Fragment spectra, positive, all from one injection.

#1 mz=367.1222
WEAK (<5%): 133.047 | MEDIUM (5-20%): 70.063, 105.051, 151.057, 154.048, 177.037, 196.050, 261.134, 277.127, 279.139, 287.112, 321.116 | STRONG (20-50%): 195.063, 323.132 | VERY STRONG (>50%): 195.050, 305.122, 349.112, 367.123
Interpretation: Candidate ion formulas, none certain: C14H23O11+ (84% of fragment height); C15H19N4O7+ (89% of fragment height). Assuming C14H23O11+: peaks explained: 349.112 C14H21O10+, 323.132 C13H23O9+, 321.116 C13H21O9+, 305.122 C13H21O8+, 287.112 C13H19O7+, 277.127 C12H21O7+, 261.134 C12H21O6+, 195.063 C10H11O4+, 195.050 C6H11O7+, 177.037 C6H9O6+, 133.047 C5H9O4+. Precursor loses H2O to 349.112, CO2 to 323.132. Retention 1.2 min.

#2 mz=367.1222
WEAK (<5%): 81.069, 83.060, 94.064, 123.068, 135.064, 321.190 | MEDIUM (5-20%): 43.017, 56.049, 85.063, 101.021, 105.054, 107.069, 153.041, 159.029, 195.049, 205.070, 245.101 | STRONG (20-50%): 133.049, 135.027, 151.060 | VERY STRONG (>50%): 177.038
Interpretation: Low-mass fragments fit 107.069 C4H11O3+, 56.049 C3H6N+, 43.017 C2H3O+. Retention 1.2 min.

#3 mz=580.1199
WEAK (<5%): 302.064 | MEDIUM (5-20%): 348.054, 358.036, 387.063, 433.069, 505.090 [C22H21N2O10S+], 580.123 [C24H26N3O12S+ precursor] | VERY STRONG (>50%): 330.042
Interpretation: Best ion formula, uncertain: C24H26N3O12S+. A better scan would help confirm this. Retention 1.2 min.

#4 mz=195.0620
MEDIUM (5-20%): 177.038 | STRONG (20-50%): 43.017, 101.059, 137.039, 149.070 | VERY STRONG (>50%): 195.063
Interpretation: Best ion formula, uncertain: C8H12NaO4+. Another ion of the same compound would help confirm this. Retention 1.2 min.

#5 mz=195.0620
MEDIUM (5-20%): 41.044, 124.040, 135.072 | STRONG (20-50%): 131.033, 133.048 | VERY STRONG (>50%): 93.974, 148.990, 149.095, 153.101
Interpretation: Best ion formula, uncertain: C8H12NaO4+. Another ion of the same compound would help confirm this. Much of the strong signal is not assigned to this ion. Retention 1.2 min.

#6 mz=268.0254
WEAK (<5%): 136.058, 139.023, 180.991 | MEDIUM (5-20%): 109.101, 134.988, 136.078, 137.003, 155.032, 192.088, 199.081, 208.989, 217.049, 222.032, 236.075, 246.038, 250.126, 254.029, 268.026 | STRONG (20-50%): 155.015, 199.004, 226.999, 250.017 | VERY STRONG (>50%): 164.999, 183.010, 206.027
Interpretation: Candidate ion formulas, none certain: C11H10NO5S+ (70% of fragment height). Retention 1.2 min.

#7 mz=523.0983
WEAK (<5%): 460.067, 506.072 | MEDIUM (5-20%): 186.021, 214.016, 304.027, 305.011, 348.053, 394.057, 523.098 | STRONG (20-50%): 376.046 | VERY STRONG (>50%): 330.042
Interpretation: Candidate ion formulas, none certain: C22H23N2O11S+ (100% of fragment height). Precursor loses C5H7NO3 to 394.057. Retention 1.2 min.

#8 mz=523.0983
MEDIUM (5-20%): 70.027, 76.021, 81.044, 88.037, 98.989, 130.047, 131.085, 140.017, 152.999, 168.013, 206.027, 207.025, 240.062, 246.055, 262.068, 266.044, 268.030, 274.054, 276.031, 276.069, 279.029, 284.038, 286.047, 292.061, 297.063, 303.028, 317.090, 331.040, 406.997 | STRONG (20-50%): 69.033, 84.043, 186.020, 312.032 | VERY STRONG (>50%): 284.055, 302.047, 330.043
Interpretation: Low-mass fragments fit 88.037 C3H6NO2+, 70.027 C3H4NO+. Retention 1.2 min.

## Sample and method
Source: Penicillium atrosanguineum
Mass spectrometer: 6545 Q-TOF LC/MS
Preparation in this study: Cultures grown 11 days at 25 C, extracted with methanol or diluted in acetonitrile, analysed by LC-MS on an Agilent 6545 Q-TOF.
Genotype: wild type
Medium: YES
Extract: methanol 1:1
Strain: 34669
Time: 11 days
Study: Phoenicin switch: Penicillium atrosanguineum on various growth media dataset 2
